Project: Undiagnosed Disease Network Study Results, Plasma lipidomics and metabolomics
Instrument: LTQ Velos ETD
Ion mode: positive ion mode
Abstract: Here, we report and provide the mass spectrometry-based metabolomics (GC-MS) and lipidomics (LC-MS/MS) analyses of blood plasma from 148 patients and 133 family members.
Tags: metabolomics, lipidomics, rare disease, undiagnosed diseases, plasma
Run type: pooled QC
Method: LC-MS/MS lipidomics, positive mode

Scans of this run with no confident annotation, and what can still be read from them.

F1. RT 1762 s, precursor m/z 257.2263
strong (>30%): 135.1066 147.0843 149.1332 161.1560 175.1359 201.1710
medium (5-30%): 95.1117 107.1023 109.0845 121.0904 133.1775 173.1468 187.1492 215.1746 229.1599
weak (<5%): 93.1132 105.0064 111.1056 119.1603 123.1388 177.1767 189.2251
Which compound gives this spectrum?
Composition C19H29+; not identified further. A better scan would help confirm this. Some main peaks are unassigned, so the spectrum may be mixed.

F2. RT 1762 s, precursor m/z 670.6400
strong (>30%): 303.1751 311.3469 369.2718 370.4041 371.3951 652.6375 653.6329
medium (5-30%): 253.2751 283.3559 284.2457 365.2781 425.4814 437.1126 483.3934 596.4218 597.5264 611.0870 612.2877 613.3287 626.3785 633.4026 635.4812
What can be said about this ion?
Ion formula probably C45H82NO2+. The selected precursor is its M+2 isotope peak.

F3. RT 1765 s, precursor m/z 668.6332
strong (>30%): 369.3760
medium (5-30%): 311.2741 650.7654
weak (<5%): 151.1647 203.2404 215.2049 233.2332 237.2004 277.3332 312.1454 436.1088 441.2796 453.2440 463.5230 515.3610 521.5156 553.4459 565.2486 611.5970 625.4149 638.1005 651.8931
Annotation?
Ion formula probably C45H82NO2+. A better scan would help confirm this.

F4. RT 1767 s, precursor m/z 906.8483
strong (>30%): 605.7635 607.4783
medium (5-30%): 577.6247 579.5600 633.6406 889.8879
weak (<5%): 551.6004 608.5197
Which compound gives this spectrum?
Ion formula probably C57H112NO6+.

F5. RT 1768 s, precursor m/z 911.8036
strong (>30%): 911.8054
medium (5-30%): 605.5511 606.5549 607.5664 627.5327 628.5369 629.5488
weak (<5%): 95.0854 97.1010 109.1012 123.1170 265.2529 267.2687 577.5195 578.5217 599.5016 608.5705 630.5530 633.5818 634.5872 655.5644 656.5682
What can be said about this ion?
Ion C57H108NaO6+, likely [M+Na]+ of C57H108O6; structure open. Likely class: Glycerolipids.
Peak assignments: 911.8054 C57H108NaO6+ (precursor); 655.5644 C41H76NaO4+; 627.5327 C39H72NaO4+; 599.5016 C37H68NaO4+; 267.2687 C18H35O+; 265.2529 C18H33O+; 109.1012 C8H13+; 97.1010 C7H13+; 95.0854 C7H11+

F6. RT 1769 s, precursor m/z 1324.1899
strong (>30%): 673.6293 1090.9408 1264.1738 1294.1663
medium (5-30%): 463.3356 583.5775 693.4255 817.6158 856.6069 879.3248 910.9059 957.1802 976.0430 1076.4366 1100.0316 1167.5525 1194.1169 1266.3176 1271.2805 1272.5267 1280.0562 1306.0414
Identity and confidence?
Ion formula probably C90H156NaO4+. This ion alone may not settle the call.

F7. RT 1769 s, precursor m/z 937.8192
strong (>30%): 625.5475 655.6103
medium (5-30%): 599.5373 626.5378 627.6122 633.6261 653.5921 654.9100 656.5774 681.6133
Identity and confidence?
Composition C59H110NaO6+; not identified further. A better scan would help confirm this.

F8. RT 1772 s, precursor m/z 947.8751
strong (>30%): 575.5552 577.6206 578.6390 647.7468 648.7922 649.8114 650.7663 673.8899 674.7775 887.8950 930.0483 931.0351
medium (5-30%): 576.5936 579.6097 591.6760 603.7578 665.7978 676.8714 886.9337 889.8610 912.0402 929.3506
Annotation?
Ion formula probably C59H115N2O6+. A better scan would help confirm this.

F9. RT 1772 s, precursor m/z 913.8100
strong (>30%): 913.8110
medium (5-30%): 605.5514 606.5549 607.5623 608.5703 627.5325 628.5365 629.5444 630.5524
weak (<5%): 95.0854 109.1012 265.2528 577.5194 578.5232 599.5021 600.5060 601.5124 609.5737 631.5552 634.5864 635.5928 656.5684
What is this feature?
Composition C57H108NaO6+; not identified further. The selected precursor is its M+2 isotope peak.

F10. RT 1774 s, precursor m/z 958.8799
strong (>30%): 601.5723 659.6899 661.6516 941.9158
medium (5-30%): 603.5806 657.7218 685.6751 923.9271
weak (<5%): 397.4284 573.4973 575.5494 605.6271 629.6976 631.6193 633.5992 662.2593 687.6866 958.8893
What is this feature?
Composition C61H116NO6+; not identified further.

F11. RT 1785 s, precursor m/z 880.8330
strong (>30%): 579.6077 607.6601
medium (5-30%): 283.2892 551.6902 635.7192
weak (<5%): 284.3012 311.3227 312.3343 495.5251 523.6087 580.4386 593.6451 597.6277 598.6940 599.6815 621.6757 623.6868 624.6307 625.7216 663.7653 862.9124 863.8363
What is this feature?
Ion formula probably C55H110NO6+. A better scan would help confirm this.
Peak assignments: 579.6077 C39H79O2+

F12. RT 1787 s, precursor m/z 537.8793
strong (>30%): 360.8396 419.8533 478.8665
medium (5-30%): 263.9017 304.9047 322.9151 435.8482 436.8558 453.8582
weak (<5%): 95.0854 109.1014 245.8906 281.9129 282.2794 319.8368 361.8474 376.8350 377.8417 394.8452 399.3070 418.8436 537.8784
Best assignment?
Reads as inorganic or metal-containing ion.

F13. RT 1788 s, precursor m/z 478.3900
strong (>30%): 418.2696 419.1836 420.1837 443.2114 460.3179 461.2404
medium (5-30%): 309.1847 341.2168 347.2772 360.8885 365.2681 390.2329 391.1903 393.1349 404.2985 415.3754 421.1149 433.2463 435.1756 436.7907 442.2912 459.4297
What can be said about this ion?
Ion formula probably C29H52NO4+. A better scan would help confirm this.

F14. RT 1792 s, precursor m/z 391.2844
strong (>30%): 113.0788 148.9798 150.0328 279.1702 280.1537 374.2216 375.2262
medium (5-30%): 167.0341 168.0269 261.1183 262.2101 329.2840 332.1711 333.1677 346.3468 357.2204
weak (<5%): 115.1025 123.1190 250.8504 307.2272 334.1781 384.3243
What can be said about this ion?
Ion formula probably C24H39O4+. Some main peaks are unassigned, so the spectrum may be mixed.

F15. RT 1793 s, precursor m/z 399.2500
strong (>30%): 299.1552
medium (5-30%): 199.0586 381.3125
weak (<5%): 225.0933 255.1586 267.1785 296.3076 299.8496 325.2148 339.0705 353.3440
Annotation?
Composition C18H40O7P+; not identified further. A better scan would help confirm this. Some main peaks are unassigned, so the spectrum may be mixed.

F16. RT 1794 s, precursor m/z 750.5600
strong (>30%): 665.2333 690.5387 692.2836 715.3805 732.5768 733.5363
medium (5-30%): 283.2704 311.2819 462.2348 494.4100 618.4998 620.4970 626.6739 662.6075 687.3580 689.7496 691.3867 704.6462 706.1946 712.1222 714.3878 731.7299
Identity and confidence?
Mass differences fit NH3 to 733.5363, C2H4O2 to 690.5387. No formula scored well. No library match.

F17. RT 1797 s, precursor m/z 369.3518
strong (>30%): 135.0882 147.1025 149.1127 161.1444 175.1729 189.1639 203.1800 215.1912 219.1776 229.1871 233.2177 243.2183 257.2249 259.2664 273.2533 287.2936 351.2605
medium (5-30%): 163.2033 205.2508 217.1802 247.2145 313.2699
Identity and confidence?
Composition C27H45+; not identified further. A better scan would help confirm this.

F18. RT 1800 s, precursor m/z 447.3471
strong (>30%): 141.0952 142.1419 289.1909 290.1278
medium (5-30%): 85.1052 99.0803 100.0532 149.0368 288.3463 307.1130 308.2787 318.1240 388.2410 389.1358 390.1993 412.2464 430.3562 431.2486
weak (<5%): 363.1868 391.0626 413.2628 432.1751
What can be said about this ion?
Ion formula probably C28H47O4+. Some main peaks are unassigned, so the spectrum may be mixed.

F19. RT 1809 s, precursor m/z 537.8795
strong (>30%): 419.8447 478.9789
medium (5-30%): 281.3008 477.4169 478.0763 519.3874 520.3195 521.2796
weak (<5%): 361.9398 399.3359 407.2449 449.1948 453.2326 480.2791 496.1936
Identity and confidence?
Reads as inorganic or metal-containing ion. A better scan would help confirm this.

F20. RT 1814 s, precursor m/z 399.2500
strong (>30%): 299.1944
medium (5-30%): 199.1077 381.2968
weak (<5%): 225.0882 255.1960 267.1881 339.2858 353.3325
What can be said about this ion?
Composition C18H40O7P+; not identified further. A better scan would help confirm this. Some main peaks are unassigned, so the spectrum may be mixed.

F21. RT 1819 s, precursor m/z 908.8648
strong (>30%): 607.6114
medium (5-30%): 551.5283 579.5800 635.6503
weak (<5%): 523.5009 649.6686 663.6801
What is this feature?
Composition C57H114NO6+; not identified further.

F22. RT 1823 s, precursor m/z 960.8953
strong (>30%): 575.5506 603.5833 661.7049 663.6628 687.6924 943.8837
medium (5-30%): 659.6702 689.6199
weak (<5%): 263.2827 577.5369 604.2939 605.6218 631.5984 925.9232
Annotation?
Ion formula probably C61H118NO6+.
